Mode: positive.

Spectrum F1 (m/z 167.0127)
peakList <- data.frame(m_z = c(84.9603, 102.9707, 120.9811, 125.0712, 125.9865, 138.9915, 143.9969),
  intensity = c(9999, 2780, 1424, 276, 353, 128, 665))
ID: Likely inorganic or metal-containing ion. Retention time: 6.2 min.

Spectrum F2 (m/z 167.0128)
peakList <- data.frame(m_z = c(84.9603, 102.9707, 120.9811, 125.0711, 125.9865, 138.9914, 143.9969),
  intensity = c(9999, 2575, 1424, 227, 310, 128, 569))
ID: Likely inorganic or metal-containing ion. Retention time: 6.8 min.

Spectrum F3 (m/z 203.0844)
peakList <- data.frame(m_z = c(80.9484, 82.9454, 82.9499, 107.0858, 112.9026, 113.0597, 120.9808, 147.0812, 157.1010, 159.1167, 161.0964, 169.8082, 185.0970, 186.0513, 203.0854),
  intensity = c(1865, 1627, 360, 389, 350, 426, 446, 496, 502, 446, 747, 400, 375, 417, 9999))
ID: Small ions: 113.0597 C6H9O2+, 107.0858 C8H11+. No formula scored well. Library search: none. Retention time: 7.4 min.

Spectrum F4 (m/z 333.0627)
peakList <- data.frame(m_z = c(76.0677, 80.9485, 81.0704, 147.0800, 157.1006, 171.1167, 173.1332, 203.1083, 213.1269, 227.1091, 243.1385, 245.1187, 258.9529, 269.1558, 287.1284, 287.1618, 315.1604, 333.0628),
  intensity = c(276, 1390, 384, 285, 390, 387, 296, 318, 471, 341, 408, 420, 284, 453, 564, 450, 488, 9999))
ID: Ion formula C12H14N4NaO4S+; adduct and structure open. This ion alone may not settle the call. Retention time: 6.3 min.

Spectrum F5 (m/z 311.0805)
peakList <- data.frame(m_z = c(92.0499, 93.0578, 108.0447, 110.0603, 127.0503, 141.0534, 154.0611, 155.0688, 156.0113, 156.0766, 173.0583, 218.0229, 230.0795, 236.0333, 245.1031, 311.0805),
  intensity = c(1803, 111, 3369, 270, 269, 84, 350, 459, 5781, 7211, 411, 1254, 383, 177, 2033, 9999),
  label = c("C6H6N+", NA, "C6H6NO+", NA, NA, NA, "C6H8N3O2+ (loss of C6H7NO2S)", NA, "C6H6NO2S+ (loss of C6H9N3O2)", "C6H10N3O2+ (loss of C6H5NO2S)", NA, "C6H8N3O4S+ (loss of C6H7N)", NA, NA, NA, "C12H15N4O4S+ precursor"))
ID: [M+H]+ of C12H14N4O4S, probably Sulfadimethoxine, COc1cc(NS(=O)(=O)c2ccc(N)cc2)nc(OC)n1. Likely class: Benzene and substituted derivatives. Retention time: 6.2 min.
Chance of each structure for C12H14N4O4S [M+H]+: Sulfadimethoxine, COc1cc(NS(=O)(=O)c2ccc(N)cc2)nc(OC)n1: 79% | sulphamoprine, COc1cc(OC)nc(NS(=O)(=O)c2ccc(N)cc2)n1: 9% | Sulfadoxine, COc1ncnc(NS(=O)(=O)c2ccc(N)cc2)c1OC: 5% | none of these: 7%

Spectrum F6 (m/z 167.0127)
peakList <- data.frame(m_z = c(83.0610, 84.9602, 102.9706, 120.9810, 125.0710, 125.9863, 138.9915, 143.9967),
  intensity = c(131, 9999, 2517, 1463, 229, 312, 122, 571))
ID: Likely inorganic or metal-containing ion. Retention time: 5.5 min.

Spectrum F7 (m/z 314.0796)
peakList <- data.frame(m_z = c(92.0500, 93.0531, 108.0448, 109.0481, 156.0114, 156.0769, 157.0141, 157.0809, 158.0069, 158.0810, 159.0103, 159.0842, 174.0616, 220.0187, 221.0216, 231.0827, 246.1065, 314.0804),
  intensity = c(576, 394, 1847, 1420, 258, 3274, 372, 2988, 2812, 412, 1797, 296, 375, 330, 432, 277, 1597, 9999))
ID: Small ions: 157.0141 C6H5O5+, 156.0769 C6H10N3O2+, 108.0448 C6H6NO+, 92.0500 C6H6N+. No formula scored well. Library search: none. Retention time: 6.2 min.

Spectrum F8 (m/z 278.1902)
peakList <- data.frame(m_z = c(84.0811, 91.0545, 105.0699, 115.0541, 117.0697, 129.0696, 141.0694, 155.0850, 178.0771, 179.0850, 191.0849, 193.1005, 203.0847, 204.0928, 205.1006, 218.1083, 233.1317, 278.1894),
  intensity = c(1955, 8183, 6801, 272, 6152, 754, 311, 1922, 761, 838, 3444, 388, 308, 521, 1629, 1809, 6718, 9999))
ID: Small ions: 105.0699 C8H9+, 91.0545 C7H7+, 84.0811 C5H10N+. Possible markers: 91.0545 (benzyl or tropylium), 84.0811 (lysine or pipecolate immonium). No formula scored well. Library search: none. Retention time: 7.4 min.

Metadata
Instrument: Q Exactive
Preparation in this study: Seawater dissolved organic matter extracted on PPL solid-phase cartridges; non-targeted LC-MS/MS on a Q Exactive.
Run details: run type: pooled QC
Dataset: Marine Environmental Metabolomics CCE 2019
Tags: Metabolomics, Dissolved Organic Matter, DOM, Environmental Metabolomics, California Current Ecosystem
